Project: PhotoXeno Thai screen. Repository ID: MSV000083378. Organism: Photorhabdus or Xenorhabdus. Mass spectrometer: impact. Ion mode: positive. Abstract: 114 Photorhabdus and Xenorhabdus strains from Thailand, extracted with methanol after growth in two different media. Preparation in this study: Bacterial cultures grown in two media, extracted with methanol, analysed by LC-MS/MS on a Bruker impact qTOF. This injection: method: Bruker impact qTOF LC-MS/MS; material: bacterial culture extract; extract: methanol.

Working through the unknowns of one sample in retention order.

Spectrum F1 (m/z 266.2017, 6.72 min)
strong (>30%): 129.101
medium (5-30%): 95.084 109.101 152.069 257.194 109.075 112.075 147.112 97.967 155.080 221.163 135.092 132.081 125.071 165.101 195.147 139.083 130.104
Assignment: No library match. No formula scored well.

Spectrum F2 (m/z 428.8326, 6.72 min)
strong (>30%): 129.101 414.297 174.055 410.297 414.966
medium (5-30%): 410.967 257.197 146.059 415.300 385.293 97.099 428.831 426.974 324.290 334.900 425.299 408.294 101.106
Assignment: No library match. No formula scored well. Fragments with one fitting formula: 101.106 C5H13N2+, 97.099 C7H13+.

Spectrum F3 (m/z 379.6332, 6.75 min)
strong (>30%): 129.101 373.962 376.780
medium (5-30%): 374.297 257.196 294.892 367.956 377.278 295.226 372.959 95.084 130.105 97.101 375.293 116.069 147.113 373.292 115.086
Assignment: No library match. No formula scored well. Fragments with one fitting formula: 116.069 C5H10NO2+, 115.086 C5H11N2O+, 97.101 C7H13+.

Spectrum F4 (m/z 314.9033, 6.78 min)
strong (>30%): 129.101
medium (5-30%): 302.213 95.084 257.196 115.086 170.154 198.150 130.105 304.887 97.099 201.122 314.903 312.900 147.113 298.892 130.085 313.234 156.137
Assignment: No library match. No formula scored well. Fragments with one fitting formula: 97.099 C7H13+.

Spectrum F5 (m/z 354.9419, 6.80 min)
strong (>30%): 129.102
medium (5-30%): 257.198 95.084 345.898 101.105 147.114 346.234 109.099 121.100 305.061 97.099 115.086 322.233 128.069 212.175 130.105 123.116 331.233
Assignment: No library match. No formula scored well. Fragments with one fitting formula: 115.086 C5H11N2O+, 101.105 C5H13N2+.

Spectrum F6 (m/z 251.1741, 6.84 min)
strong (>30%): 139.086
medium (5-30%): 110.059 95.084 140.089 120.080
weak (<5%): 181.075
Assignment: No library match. Ranked ion formulas (unconfirmed): C14H23N2O2+, score 0.70; C12H28O3P+, score 0.09. Top candidate: [M+H]+ of C14H22N2O2. If C14H23N2O2+: fragment formulas: 139.086 C7H11N2O+, 120.080 C8H10N+, 110.059 C6H8NO+, 95.084 C7H11+.

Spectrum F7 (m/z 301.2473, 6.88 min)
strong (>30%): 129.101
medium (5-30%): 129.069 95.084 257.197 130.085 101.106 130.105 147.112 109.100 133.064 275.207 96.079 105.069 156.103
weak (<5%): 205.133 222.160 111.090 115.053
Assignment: Tentatively Lys-C10:0, CCCCCCCCCC(=O)NC(CCCCN)C(=O)O (C16H32N2O3, [M+H]+). Likely class: Carboxylic acids and derivatives. A better scan would help confirm this. (p = 0.67).
Annotated peaks: 156.103: C8H14NO2+; 147.112: C6H15N2O2+; 133.064: C9H9O+; 130.085: C6H12NO2+; 129.069: C10H9+; 115.053: C9H7+; 111.090: C6H11N2+; 109.100: C8H13+; 105.069: C8H9+; 101.106: C5H13N2+; 96.079: C6H10N+; 95.084: C7H11+
Chance of each structure for C16H32N2O3 [M+H]+: Lys-C10:0, CCCCCCCCCC(=O)NC(CCCCN)C(=O)O, p=67%; none of these, p=33%

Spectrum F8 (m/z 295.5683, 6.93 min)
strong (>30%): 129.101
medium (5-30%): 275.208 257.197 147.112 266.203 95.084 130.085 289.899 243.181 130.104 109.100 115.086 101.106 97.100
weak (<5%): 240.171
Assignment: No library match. No formula scored well.

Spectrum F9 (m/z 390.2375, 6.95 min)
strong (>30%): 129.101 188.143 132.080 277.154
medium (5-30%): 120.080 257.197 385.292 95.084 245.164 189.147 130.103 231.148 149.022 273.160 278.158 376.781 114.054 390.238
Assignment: Tentative composition C21H32N3O4+. A better scan would help confirm this. (p = 0.76).
Annotated peaks: 390.238: C21H32N3O4+ precursor; 273.160: C16H21N2O2+; 245.164: C15H21N2O+; 231.148: C14H19N2O+; 188.143: C13H18N+; 149.022: C8H5O3+; 132.080: C9H10N+; 120.080: C8H10N+; 114.054: C5H8NO2+; 95.084: C7H11+

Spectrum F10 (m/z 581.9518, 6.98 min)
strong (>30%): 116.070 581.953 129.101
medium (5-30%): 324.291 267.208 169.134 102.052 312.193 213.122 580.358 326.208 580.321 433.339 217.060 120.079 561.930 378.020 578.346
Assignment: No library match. No formula scored well. Fragments with one fitting formula: 116.070 C5H10NO2+.

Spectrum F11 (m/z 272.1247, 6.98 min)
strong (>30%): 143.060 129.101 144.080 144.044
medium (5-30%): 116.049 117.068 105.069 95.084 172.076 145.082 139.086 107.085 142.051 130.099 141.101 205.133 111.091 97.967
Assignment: Tentative composition C16H18NO3+. A better scan would help confirm this. Much of the strong signal is not assigned to this ion.

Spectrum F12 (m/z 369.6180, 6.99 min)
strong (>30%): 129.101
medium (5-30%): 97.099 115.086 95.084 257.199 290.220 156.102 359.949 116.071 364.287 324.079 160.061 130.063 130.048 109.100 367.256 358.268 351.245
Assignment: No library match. No formula scored well. Fragments with one fitting formula: 116.071 C5H10NO2+, 115.086 C5H11N2O+, 97.099 C7H13+.

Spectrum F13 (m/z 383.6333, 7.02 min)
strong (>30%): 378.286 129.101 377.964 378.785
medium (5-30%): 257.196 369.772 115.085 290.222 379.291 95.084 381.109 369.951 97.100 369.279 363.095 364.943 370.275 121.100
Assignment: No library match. No formula scored well. Fragments with one fitting formula: 115.085 C5H11N2O+, 97.100 C7H13+.

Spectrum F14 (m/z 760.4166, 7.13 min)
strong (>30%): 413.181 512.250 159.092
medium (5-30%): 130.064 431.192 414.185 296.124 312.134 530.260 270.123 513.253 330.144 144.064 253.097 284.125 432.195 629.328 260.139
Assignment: Ion C37H58N7O10+, likely [M+H]+ of C37H57N7O10; structure open. (p = 0.82).
Annotated peaks: 159.092: C10H11N2+; 144.064: C6H10NO3+; 130.064: C9H8N+

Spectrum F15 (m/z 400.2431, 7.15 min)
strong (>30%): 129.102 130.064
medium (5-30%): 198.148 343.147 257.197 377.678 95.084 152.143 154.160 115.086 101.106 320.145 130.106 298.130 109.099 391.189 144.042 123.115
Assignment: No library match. No formula scored well. Fragments with one fitting formula: 154.160 C10H20N+, 152.143 C10H18N+, 115.086 C5H11N2O+, 101.106 C5H13N2+.
